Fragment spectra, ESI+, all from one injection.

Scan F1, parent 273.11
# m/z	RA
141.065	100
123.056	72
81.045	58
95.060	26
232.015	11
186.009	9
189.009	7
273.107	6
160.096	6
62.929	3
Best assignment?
Low-mass fragments fit 95.060 C5H7N2+, 81.045 C4H5N2+. Retention time: 636 s.

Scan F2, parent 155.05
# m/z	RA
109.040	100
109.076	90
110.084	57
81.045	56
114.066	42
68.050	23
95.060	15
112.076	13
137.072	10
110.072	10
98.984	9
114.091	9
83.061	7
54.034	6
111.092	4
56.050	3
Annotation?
Low-mass fragments fit 109.076 C6H9N2+, 95.060 C5H7N2+, 81.045 C4H5N2+. Retention time: 638 s.

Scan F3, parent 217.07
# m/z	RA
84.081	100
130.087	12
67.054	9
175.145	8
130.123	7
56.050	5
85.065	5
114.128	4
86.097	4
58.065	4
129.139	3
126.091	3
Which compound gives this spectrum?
Low-mass fragments fit 67.054 C5H7+, 56.050 C3H6N+. Retention time: 637 s.

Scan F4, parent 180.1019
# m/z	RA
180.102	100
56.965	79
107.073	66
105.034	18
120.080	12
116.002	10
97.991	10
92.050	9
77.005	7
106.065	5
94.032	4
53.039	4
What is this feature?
Low-mass fragments fit 106.065 C7H8N+, 92.050 C6H6N+. Retention time: 640 s.

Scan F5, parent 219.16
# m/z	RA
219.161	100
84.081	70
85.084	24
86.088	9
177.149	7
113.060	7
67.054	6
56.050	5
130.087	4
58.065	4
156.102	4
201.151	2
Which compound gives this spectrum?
Low-mass fragments fit 84.081 C5H10N+, 58.065 C3H8N+, 56.050 C3H6N+. Retention time: 639 s.

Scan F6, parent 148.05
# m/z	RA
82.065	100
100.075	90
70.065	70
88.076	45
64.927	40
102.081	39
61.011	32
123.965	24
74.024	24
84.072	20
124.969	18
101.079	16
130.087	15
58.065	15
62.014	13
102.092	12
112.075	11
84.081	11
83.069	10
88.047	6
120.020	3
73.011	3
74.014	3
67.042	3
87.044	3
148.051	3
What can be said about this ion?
Low-mass fragments fit 74.024 C2H4NO2+, 70.065 C4H8N+. Retention time: 645 s.

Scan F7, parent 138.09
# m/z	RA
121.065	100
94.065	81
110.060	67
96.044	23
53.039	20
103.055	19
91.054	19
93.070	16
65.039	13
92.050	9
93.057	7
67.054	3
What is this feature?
Low-mass fragments fit 121.065 C8H9O+, 110.060 C6H8NO+, 94.065 C6H8N+. Retention time: 654 s.

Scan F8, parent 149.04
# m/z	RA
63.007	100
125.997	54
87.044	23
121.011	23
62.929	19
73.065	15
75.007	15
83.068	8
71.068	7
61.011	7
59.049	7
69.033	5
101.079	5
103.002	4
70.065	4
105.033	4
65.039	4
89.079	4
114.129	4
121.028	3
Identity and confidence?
Low-mass fragments fit 73.065 C4H9O+, 59.049 C3H7O+. Retention time: 646 s.

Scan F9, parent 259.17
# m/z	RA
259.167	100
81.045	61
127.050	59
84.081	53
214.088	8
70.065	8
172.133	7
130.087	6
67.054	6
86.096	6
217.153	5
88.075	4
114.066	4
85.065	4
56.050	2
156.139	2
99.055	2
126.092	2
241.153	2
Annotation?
Low-mass fragments fit 84.081 C5H10N+, 81.045 C4H5N2+, 70.065 C4H8N+. Retention time: 649 s.

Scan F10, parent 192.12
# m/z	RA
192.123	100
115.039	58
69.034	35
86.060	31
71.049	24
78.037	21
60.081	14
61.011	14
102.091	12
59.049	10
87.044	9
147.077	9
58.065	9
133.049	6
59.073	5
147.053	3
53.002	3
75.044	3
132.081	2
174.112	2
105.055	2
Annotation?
Not annotated. Retention time: 632 s.

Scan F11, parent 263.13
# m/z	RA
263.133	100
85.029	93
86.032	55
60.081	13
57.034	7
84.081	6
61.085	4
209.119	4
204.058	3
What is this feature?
Low-mass fragments fit 85.029 C4H5O2+, 60.081 C3H10N+, 57.034 C3H5O+. Retention time: 640 s.

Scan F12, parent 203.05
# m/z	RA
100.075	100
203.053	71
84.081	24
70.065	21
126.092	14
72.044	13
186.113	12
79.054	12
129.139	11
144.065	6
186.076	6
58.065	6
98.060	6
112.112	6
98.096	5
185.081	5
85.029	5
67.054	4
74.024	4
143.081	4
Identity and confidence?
Low-mass fragments fit 100.075 C5H10NO+, 84.081 C5H10N+, 70.065 C4H8N+. Retention time: 655 s.

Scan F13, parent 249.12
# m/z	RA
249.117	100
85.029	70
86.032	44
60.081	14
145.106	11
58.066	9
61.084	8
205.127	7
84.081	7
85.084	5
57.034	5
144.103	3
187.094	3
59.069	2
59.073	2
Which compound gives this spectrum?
Low-mass fragments fit 85.029 C4H5O2+, 84.081 C5H10N+, 60.081 C3H10N+. Retention time: 654 s.

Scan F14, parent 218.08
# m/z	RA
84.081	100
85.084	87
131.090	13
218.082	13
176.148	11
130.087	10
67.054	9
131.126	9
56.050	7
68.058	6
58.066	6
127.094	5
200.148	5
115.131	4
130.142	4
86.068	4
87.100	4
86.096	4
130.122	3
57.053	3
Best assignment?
Low-mass fragments fit 130.087 C6H12NO2+, 84.081 C5H10N+, 67.054 C5H7+. Retention time: 632 s.

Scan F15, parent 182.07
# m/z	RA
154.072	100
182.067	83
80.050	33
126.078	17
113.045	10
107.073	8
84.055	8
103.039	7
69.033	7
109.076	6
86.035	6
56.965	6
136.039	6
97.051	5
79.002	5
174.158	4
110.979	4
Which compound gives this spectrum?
Low-mass fragments fit 109.076 C6H9N2+, 80.050 C5H6N+. Retention time: 649 s.

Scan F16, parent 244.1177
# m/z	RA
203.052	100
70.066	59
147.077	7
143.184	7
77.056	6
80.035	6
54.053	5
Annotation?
Low-mass fragments fit 70.066 C4H8N+. Retention time: 660 s.

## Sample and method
Source: Homo sapiens
Instrument: Q Exactive
Smoking: ExSmoker
Clinical group: resistant hypertension patients
Material: urine
Method: pHILIC, Q Exactive, positive mode MS/MS
Extract: chloroform/methanol/water (1:3:1)
Data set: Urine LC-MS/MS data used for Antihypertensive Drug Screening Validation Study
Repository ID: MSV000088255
